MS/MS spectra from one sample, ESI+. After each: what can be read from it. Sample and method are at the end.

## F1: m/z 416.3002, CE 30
# ++++ (above 70% of base peak)
88.112 [C5H14N+]
# +++ (30-70%)
102.128 [C6H16N+]
# ++ (10-30%)
303.213; 224.964; 120.110; 119.086 [C9H11+]
Interpretation: Tentative composition C22H42NO6+. A better scan would help confirm this. The spectrum may be mixed. Retention time: 1207 s.

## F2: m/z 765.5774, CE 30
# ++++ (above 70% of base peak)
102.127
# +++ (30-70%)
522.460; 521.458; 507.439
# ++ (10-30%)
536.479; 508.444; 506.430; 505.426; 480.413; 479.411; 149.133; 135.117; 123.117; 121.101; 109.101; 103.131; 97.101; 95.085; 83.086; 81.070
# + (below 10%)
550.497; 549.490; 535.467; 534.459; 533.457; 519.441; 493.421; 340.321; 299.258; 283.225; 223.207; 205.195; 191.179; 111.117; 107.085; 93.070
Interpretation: Small ions: 123.117 C9H15+, 111.117 C8H15+, 109.101 C8H13+, 107.085 C8H11+, 102.127 C6H16N+, 97.101 C7H13+, 95.085 C7H11+, 93.070 C7H9+, 83.086 C6H11+, 81.070 C6H9+. The spectrum may be mixed. Retention time: 1207 s.

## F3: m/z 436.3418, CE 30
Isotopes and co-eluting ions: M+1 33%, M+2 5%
# ++++ (above 70% of base peak)
149.023 [C8H5O3+]
# ++ (10-30%)
167.034 [C8H7O4+]; 88.112; 71.085 [C5H11+]
# + (below 10%)
297.096; 291.950; 105.096; 74.096; 57.070 [C4H9+]
Interpretation: C26H46NO4+; most likely C26H42O4 as [M+NH4]+. No structure assigned. Retention time: 1208 s.
Candidates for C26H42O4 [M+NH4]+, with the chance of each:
- Dinonyl phthalate, CCCCCCCCCOC(=O)c1ccccc1C(=O)OCCCCCCCCC, p=0.11
- Octyl decyl phthalate, CCCCCCCCCCOC(=O)c1ccccc1C(=O)OCCCCCCCC, p=0.05
- 1-O-heptyl 2-O-undecyl benzene-1,2-dicarboxylate, CCCCCCCCCCCOC(=O)c1ccccc1C(=O)OCCCCCCC, p=0.04
- bis(2-ethylheptyl) benzene-1,2-dicarboxylate, CCCCCC(CC)COC(=O)c1ccccc1C(=O)OCC(CC)CCCCC, p=0.03
- other, p=0.77

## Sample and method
Source: Caenorhabditis elegans
Mass spectrometer: Thermo Orbitrap ID-X Tribrid
Method: positive mode lipidomics, C18
Medium: NGM plates with OP50, 51 mM NaCl
Time: day 1 adult
Genotype: osm-8(dr170) mutant
Material: whole worms (day 1 adults)
Sample: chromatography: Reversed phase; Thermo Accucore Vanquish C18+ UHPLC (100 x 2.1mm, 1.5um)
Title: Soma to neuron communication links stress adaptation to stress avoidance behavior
